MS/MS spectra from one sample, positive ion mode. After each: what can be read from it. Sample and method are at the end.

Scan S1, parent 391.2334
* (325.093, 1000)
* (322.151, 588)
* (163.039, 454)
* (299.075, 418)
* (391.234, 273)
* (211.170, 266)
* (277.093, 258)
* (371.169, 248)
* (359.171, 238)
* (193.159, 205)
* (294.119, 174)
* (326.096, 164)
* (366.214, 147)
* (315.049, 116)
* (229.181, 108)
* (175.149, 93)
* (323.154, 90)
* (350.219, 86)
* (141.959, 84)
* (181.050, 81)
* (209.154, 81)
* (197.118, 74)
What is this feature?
Ion formula probably C19H35O8+. A better scan would help confirm this. Some main peaks are unassigned, so the spectrum may be mixed.

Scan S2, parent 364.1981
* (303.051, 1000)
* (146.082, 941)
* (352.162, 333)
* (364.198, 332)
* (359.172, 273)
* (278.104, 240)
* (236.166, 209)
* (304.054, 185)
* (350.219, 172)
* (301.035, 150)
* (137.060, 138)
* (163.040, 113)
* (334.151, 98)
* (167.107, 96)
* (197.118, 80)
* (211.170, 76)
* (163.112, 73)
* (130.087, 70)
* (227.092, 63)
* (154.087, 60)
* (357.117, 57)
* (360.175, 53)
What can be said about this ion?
Fragments with one fitting formula: 146.082 C6H12NO3+, 130.087 C6H12NO2+.

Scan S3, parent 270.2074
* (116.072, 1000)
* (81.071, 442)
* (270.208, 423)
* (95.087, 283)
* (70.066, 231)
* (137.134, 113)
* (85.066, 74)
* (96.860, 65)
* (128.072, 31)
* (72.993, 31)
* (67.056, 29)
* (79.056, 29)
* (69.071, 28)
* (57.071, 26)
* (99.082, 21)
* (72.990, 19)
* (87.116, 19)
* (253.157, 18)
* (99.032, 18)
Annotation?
C15H28NO3+; most likely C15H27NO3 as [M+H]+. No structure assigned.
Chance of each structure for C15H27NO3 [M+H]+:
- 0.30 1-decanoylpyrrolidine-2-carboxylic acid, CCCCCCCCCC(=O)N1CCCC1C(=O)O
- 0.70 other
Assigned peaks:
- m/z 270.208 C15H28NO3+ (precursor)
- m/z 137.134 C10H17+
- m/z 116.072 C5H10NO2+
- m/z 95.087 C7H11+
- m/z 85.066 C5H9O+
- m/z 81.071 C6H9+
- m/z 70.066 C4H8N+

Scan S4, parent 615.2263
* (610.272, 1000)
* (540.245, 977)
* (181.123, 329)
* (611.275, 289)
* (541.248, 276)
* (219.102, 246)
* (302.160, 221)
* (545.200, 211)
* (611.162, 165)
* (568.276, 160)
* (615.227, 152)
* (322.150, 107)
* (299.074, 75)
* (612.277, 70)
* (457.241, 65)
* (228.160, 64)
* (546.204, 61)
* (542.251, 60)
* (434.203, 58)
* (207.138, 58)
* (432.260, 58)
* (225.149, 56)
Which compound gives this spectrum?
Ion formula C26H40NaO15+; adduct and structure open. Another ion of the same compound would help confirm this. Some main peaks are unassigned, so the spectrum may be mixed.

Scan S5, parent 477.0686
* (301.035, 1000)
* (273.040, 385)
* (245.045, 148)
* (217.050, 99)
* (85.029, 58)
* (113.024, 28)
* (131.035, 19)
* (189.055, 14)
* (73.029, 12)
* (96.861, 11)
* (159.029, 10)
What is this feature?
Fragments with one fitting formula: 85.029 C4H5O2+. Ranked ion formulas (unconfirmed): C21H17O13+ 0.45.

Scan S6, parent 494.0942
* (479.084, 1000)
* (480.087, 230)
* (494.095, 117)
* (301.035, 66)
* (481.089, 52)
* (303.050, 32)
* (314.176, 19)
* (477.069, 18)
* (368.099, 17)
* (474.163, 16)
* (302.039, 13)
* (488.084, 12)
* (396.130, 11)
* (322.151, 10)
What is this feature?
Ranked ion formulas (unconfirmed): C21H20NO13+ 0.76; C22H24NO8S2+ 0.08. Top candidate: [M+NH4]+ of C21H16O13.

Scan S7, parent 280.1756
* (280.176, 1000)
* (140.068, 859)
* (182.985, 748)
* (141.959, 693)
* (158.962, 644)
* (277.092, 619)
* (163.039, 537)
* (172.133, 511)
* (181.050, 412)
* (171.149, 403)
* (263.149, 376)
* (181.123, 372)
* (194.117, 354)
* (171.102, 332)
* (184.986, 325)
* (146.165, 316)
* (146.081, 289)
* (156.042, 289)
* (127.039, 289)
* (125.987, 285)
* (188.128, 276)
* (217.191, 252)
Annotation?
Ion formula C12H26NO6+; adduct and structure open. A better scan would help confirm this. Some main peaks are unassigned, so the spectrum may be mixed.

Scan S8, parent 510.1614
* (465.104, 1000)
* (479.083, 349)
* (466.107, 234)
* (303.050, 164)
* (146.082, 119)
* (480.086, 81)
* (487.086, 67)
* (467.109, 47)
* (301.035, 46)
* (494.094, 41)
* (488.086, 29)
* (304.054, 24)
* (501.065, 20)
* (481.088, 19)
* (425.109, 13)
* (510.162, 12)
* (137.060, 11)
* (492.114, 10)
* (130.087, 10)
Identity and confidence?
Precursor loses C2H7N to 465.104. Fragments with one fitting formula: 146.082 C6H12NO3+.
